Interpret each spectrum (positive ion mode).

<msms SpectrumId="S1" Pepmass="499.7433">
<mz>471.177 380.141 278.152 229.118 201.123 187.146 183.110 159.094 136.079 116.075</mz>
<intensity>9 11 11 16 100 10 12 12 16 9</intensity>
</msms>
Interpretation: No confident match or formula. Retention time: 3.9 min.

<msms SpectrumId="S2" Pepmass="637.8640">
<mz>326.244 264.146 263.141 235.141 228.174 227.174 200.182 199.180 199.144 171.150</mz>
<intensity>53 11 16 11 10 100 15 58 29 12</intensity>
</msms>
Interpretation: Small ions: 171.150 C9H19N2O+. Retention time: 4.2 min.

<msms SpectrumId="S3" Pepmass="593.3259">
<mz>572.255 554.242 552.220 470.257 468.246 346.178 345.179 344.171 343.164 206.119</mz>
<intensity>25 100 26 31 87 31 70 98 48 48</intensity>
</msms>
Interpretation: Likely formula C33H44N4O6 ([M+H]+, ion C33H45N4O6+). Class: Tetrapyrroles and derivatives. This scan alone may not settle the call. Estimated probability 0.72. Retention time: 4.4 min.
Structure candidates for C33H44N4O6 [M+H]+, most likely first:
CCC1=C(C)C(=O)NC1CC1=NC(=Cc2[nH]c(CC3NC(=O)C(CC)C3C)c(C)c2CCC(=O)O)C(CCC(=O)O)=C1C (in silico) (9%)
CCC=C(C)C(Cc1[nH]c(C=C2N=C(CC3NC(=O)C(C)=C3CC)C(C)=C2CCC(=O)O)c(CCC(=O)O)c1C)NC=O (3%)
none of these (88%)

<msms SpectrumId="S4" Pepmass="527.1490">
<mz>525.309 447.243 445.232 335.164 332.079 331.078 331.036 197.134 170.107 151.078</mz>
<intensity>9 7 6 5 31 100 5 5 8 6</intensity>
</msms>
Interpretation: Peaks explained: 331.078 C15H16NaO7+, 197.134 C15H17+. Tentative composition C25H28NaO11+. Estimated probability 0.80. Retention time: 4.9 min.

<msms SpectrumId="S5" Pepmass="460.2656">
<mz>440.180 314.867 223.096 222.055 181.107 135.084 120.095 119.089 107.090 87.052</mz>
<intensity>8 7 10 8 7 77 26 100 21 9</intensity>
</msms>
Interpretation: Fragment formulas: 223.096 C12H15O4+, 222.055 C14H8NO2+. Ion formula C26H38NO6+; adduct and structure open. Much of the strong signal is not assigned to this ion. Retention time: 6.0 min.

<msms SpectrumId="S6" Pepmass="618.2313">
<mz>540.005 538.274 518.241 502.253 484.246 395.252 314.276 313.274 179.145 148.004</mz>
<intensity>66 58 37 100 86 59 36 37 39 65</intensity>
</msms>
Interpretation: Tentative composition C26H45NNaO10S2+. This scan alone may not settle the call. Estimated probability 0.77. Retention time: 6.4 min.

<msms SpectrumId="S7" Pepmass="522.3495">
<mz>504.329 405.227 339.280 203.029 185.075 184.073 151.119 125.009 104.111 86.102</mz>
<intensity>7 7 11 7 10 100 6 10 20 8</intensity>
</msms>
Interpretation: Tentative composition C26H53NO7P+. Class: Glycerophospholipids. Estimated probability 0.69. Retention time: 7.0 min.

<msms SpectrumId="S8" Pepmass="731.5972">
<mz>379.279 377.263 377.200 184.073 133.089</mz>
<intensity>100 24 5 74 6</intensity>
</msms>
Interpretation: Ion formula C41H84N2O6P+; adduct and structure open. Retention time: 8.3 min.

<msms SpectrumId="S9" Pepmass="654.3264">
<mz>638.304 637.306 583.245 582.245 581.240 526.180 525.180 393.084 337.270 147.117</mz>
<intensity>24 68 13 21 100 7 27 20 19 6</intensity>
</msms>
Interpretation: Precursor loses NH3 to 637.306. Small ions: 147.117 C11H15+. Retention time: 8.5 min.

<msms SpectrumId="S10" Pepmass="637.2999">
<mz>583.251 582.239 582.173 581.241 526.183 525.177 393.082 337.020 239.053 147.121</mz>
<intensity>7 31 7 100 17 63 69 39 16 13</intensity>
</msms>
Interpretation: Precursor loses C4H8 to 581.241. Peaks explained: 581.241 C29H43O8P2+, 525.177 C25H35O8P2+. Tentative composition C33H51O8P2+. Retention time: 8.5 min.

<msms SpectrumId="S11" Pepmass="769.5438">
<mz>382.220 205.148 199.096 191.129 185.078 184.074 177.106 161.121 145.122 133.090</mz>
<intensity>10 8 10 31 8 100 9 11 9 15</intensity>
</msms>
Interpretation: Peaks explained: 191.129 C9H19O4+, 184.074 C5H15NO4P+. Likely formula C42H74NO8P ([M+NH4]+, ion C42H78N2O8P+). Estimated probability 0.75. Retention time: 9.2 min.

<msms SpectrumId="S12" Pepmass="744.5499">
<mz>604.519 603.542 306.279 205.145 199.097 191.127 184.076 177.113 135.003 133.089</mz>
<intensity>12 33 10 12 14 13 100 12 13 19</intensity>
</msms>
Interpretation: Main product ions: 306.279 C20H36NO+, 205.145 C10H21O4+, 199.097 C10H15O4+, 191.127 C9H19O4+, 184.076 C12H10NO+. Tentative composition C41H79NO8P+. Class: Glycerophospholipids. Estimated probability 0.85. Retention time: 9.2 min.

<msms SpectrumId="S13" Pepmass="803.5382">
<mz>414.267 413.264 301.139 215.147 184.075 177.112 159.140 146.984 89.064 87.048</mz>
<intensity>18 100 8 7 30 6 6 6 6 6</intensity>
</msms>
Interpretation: Fragments: 413.264 C24H38NaO4+, 301.139 C16H22NaO4+. Tentative composition C48H76NaO8+. Estimated probability 0.76. Retention time: 9.6 min.

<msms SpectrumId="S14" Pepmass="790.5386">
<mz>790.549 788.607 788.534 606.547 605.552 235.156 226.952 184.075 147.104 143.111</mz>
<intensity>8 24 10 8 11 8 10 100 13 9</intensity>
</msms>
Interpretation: Likely formula C45H76NO8P ([M+H]+, ion C45H77NO8P+). Class: Glycerophospholipids. This scan alone may not settle the call. Estimated probability 0.71. Retention time: 9.8 min.

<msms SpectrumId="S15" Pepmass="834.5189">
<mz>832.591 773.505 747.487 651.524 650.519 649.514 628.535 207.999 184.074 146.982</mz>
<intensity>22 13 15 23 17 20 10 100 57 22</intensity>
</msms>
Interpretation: Fragments: 207.999 C3H8NNaO6P+, 146.982 C2H5NaO4P+. A weak lead: PS 38:4, C44H78NO10P, [M+Na]+. Estimated probability 0.58. Retention time: 13.2 min.

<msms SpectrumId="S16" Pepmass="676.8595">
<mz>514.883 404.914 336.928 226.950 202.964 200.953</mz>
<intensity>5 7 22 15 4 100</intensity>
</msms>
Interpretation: Likely inorganic or metal-containing ion. Estimated probability 0.80. Retention time: 13.3 min.

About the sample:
Organism: Mus musculus
Acquired on: maXis 4G
Sample: extract: methanol-water (7:3); material: feces; treatment: PLT bile acid gavage
Data set: Bile acids gavage experiment
